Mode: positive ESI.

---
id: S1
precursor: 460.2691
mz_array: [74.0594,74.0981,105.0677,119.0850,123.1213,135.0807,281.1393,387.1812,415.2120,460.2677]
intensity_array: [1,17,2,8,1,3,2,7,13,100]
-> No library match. Formula: undetermined. Mass differences fit C2H7N to 415.2120. Small ions: 119.0850 C9H11+. RT = 29 s

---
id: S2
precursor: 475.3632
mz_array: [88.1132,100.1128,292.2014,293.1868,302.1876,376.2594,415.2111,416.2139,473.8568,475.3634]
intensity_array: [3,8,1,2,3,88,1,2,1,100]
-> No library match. Formula candidates: C27H47N4O3+ (score 0.17, explains 76%). Small ions: 100.1128 C6H14N+. RT = 37 s

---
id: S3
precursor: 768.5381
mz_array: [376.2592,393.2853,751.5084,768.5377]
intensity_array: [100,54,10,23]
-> Ion C42H70N7O6+, likely [2M+NH4]+ of C21H33N3O3; structure open. This ion alone may not settle the call. RT = 43 s.
Peak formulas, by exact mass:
768.5377 C42H70N7O6+ (precursor)
751.5084 C42H67N6O6+ (loss of NH3)
393.2853 C21H37N4O3+
376.2592 C21H34N3O3+

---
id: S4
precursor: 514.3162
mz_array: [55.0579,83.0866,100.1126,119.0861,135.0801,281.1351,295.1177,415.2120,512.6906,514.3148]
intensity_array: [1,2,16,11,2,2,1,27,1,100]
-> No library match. Formula candidates: C30H44NO6+ (score 0.70, explains 85%); C27H48NO6S+ (score 0.28, explains 92%). If C30H44NO6+: main product ions: 415.2120 C24H31O6+, 135.0801 C9H11O+, 119.0861 C9H11+, 100.1126 C6H14N+, 83.0866 C6H11+. RT = 46 s

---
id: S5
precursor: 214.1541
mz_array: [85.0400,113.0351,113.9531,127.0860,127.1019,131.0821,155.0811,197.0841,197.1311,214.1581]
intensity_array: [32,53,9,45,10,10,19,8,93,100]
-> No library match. Formula: undetermined. Mass differences fit C3H9N to 155.0811. Small ions: 85.0400 C3H5N2O+. RT = 72 s

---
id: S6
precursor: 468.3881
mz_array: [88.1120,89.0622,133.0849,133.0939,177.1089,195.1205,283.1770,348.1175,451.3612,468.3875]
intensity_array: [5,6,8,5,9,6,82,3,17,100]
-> Tentatively Hexaethylene glycol monododecyl ether, CCCCCCCCCCCCOCCOCCOCCOCCOCCOCCO or a related isomer (C24H50O7, [M+NH4]+). Likely class: Organooxygen compounds. RT = 75 s.
Peak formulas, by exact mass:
468.3875 C24H54NO7+ (precursor)
451.3612 C24H51O7+ (loss of NH3)
283.1770 C12H27O7+
Chance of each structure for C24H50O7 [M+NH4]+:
0.27 Hexaethylene glycol monododecyl ether, CCCCCCCCCCCCOCCOCCOCCOCCOCCOCCO
0.04 CCCCCCCCCCC(C)OCCOCCOCCOCCOCCOCCO (in silico)
0.03 CCCCCCCC(CCCC)OCCOCCOCCOCCOCCOCCO
0.66 something else

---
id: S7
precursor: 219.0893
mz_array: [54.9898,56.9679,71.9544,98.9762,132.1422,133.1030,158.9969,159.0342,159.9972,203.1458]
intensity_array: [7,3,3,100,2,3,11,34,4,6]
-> Reads as metal adduct ion. RT = 77 s

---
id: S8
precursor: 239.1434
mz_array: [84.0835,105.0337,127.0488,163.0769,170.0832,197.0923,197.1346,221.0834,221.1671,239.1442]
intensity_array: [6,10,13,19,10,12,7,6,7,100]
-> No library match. Formula: undetermined. RT = 77 s

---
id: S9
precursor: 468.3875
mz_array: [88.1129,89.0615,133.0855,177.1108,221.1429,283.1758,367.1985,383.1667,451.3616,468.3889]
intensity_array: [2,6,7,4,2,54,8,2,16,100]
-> Tentatively Hexaethylene glycol monododecyl ether, CCCCCCCCCCCCOCCOCCOCCOCCOCCOCCO or a related isomer (C24H50O7, [M+NH4]+). Likely class: Organooxygen compounds. RT = 93 s.
Peak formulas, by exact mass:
468.3889 C24H54NO7+ (precursor)
451.3616 C24H51O7+ (loss of NH3)
283.1758 C12H27O7+
Chance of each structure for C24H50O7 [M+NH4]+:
0.27 Hexaethylene glycol monododecyl ether, CCCCCCCCCCCCOCCOCCOCCOCCOCCOCCO
0.04 CCCCCCCCCCC(C)OCCOCCOCCOCCOCCOCCO (in silico)
0.03 CCCCCCCC(CCCC)OCCOCCOCCOCCOCCOCCO
0.66 something else

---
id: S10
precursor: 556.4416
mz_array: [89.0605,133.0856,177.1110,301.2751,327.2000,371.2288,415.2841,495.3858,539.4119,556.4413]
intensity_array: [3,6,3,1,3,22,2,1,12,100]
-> Tentatively Octaethylene glycol monododecyl ether, CCCCCCCCCCCCOCCOCCOCCOCCOCCOCCOCCOCCO or a related isomer (C28H58O9, [M+NH4]+). Likely class: Organooxygen compounds. RT = 104 s.
Peak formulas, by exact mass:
556.4413 C28H62NO9+ (precursor)
539.4119 C28H59O9+ (loss of NH3)
371.2288 C16H35O9+
327.2000 C14H31O8+
301.2751 C18H37O3+
177.1110 C8H17O4+
133.0856 C6H13O3+
89.0605 C4H9O2+
Chance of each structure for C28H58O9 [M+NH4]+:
0.41 Octaethylene glycol monododecyl ether, CCCCCCCCCCCCOCCOCCOCCOCCOCCOCCOCCOCCO
0.59 something else

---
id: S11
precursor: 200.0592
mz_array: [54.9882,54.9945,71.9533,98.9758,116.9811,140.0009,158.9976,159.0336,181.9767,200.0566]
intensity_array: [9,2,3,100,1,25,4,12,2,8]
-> Likely calcium adduct ion: CaC7H14NO3+. RT = 159 s

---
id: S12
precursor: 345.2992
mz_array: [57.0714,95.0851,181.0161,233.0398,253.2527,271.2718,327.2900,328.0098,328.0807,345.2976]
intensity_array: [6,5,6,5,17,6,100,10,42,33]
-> Tentatively the lipid MG 17:0 (C20H40O4, [M+H]+). This scan alone may not settle the call. RT = 183 s.
Peak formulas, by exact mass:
345.2976 C20H41O4+ (precursor)
327.2900 C20H39O3+ (loss of H2O)
253.2527 C17H33O+ (loss of C3H8O3)
95.0851 C7H11+

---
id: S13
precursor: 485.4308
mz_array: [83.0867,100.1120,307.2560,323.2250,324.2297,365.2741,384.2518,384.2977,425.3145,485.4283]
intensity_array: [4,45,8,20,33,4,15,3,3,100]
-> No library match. Formula: undetermined. Small ions: 100.1120 C6H14N+, 83.0867 C6H11+. RT = 184 s

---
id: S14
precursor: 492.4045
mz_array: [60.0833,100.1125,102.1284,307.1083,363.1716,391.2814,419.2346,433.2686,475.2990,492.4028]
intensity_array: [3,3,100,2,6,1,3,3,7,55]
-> Ion formula probably C30H54NO4+. This scan alone may not settle the call. RT = 202 s

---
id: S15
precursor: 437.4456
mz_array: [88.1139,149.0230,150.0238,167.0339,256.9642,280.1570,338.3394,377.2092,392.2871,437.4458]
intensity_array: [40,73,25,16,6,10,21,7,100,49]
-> Ion formula probably C28H57N2O+. This scan alone may not settle the call. RT = 252 s

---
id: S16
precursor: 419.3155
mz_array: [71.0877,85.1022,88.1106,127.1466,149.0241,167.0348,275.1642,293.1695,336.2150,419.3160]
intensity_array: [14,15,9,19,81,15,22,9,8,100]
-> Ion C26H43O4+, likely [M+H]+ of C26H42O4; structure open. Likely class: Benzene and substituted derivatives. This scan alone may not settle the call. RT = 263 s.
Peak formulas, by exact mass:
419.3160 C26H43O4+ (precursor)
275.1642 C17H23O3+
167.0348 C8H7O4+
149.0241 C8H5O3+
85.1022 C6H13+
Chance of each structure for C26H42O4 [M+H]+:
0.12 Diisononyl phthalate, CC(C)CCCCCCOC(=O)c1ccccc1C(=O)OCCCCCCC(C)C
0.05 Dinonyl phthalate, CCCCCCCCCOC(=O)c1ccccc1C(=O)OCCCCCCCCC
0.03 CCCC(C)(C)CCCOC(=O)c1ccccc1C(=O)OCCCC(C)CC(C)C
0.80 something else

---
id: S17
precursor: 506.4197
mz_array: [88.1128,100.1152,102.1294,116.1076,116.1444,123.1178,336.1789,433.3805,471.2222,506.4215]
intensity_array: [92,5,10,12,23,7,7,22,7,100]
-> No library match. Formula: undetermined. Small ions: 123.1178 C9H15+, 116.1444 C7H18N+, 116.1076 C6H14NO+, 88.1128 C5H14N+. RT = 268 s

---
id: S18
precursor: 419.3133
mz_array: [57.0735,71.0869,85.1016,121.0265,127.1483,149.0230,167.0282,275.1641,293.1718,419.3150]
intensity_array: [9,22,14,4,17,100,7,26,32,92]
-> Ion formula probably C26H43O4+. This scan alone may not settle the call. RT = 273 s.
Peak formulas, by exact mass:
419.3150 C26H43O4+ (precursor)
275.1641 C17H23O3+
149.0230 C8H5O3+
127.1483 C9H19+
85.1016 C6H13+

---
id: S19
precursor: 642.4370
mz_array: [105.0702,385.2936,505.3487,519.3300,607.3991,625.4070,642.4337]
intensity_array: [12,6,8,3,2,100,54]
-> Ion formula probably C38H60NO7+. RT = 293 s.
Peak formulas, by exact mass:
642.4337 C38H60NO7+ (precursor)
625.4070 C38H57O7+ (loss of NH3)
505.3487 C30H49O6+
385.2936 C22H41O5+
105.0702 C8H9+
Chance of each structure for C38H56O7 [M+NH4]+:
0.10 CCCCCCCCCCCCCCCC(=O)OCC(O)C1OC(c2ccc(C)cc2)OC2COC(c3ccc(C)cc3)OC21 (in silico)
0.90 something else

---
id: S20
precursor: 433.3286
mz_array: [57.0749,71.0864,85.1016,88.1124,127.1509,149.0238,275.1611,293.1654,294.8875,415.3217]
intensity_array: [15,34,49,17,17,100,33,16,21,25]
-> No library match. Formula: undetermined. Small ions: 88.1124 C5H14N+, 85.1016 C6H13+, 71.0864 C5H11+. RT = 295 s

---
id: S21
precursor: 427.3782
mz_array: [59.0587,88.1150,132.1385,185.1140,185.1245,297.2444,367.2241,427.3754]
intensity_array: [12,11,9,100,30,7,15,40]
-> Ion formula C26H51O4+; adduct and structure open. This scan alone may not settle the call. RT = 323 s

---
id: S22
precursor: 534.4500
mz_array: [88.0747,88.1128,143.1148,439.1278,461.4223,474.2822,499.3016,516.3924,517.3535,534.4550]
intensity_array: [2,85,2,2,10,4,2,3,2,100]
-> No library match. Formula candidates: C33H60NO4+ (score 0.53, explains 54%). Small ions: 88.1128 C5H14N+. RT = 324 s

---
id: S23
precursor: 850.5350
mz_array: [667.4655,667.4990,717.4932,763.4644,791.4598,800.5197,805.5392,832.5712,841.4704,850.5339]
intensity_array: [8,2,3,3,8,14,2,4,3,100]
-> Ion C48H78NNaO8P+, likely [M+Na]+ of C48H78NO8P; structure open. Likely class: Glycerophospholipids. This scan alone may not settle the call. RT = 333 s.
Peak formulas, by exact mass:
850.5339 C48H78NNaO8P+ (precursor)
805.5392 C47H77NNaO6P+•
791.4598 C45H69NaO8P+ (loss of C3H9N)

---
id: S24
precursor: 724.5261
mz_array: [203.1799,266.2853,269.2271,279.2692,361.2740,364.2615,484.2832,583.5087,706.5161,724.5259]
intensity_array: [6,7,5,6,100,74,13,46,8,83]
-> Tentatively the lipid PE O-36:5 (C41H74NO7P, [M+H]+). RT = 403 s.
Peak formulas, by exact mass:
724.5259 C41H75NO7P+ (precursor)
706.5161 C41H73NO6P+ (loss of H2O)
583.5087 C39H67O3+
484.2832 C25H43NO6P+
361.2740 C23H37O3+
279.2692 C19H35O+
269.2271 C20H29+
266.2853 C18H36N+
203.1799 C15H23+

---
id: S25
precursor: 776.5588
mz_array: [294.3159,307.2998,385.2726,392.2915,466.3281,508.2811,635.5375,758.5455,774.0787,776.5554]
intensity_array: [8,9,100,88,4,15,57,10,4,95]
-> Tentatively the lipid PE O-40:7 (C45H78NO7P, [M+H]+). RT = 432 s.
Peak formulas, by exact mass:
776.5554 C45H79NO7P+ (precursor)
758.5455 C45H77NO6P+ (loss of H2O)
508.2811 C27H43NO6P+
392.2915 C20H43NO4P+
307.2998 C21H39O+
294.3159 C20H40N+

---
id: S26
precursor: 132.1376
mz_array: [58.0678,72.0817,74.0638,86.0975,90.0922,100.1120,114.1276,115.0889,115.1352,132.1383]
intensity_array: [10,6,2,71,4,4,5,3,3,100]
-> Ion C7H18NO+, likely [M+H]+ of C7H17NO; structure open. Likely class: Organonitrogen compounds. RT = 466 s.
Peak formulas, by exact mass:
132.1383 C7H18NO+ (precursor)
114.1276 C7H16N+ (loss of H2O)
100.1120 C6H14N+ (loss of CH4O)
90.0922 C4H12NO+ (loss of C3H6)
86.0975 C5H12N+ (loss of C2H6O)
72.0817 C4H10N+ (loss of C3H8O)
Chance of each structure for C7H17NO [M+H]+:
0.13 N-methyl-N-propylpropan-1-amine oxide, CCC[N+](C)([O-])CCC (in silico)
0.87 something else

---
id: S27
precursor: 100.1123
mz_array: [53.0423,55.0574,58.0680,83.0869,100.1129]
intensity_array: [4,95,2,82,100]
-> Ion formula C6H14N+; adduct and structure open. RT = 1071 s

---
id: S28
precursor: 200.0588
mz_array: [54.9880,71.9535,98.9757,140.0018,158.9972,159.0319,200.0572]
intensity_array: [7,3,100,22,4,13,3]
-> Likely calcium adduct ion: CaC7H14NO3+. RT = 1078 s

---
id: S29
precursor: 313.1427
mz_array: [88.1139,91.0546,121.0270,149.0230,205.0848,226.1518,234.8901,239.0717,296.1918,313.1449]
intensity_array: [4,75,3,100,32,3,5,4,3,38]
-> [M+H]+ of C19H20O4; probably Benzyl butyl phthalate, CCCCOC(=O)c1ccccc1C(=O)OCc1ccccc1 or a near isomer. Likely class: Benzene and substituted derivatives. RT = 1079 s.
Peak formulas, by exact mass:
313.1449 C19H21O4+ (precursor)
205.0848 C12H13O3+
149.0230 C8H5O3+
91.0546 C7H7+
Chance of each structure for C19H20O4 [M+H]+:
0.44 Benzyl butyl phthalate, CCCCOC(=O)c1ccccc1C(=O)OCc1ccccc1
0.56 something else

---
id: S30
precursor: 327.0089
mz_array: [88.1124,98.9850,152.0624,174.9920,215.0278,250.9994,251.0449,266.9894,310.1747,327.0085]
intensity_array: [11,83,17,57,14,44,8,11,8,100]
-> Ion formula probably C9H19Cl3O4P+. This scan alone may not settle the call. RT = 1087 s

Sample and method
Run type: pooled QC
Project: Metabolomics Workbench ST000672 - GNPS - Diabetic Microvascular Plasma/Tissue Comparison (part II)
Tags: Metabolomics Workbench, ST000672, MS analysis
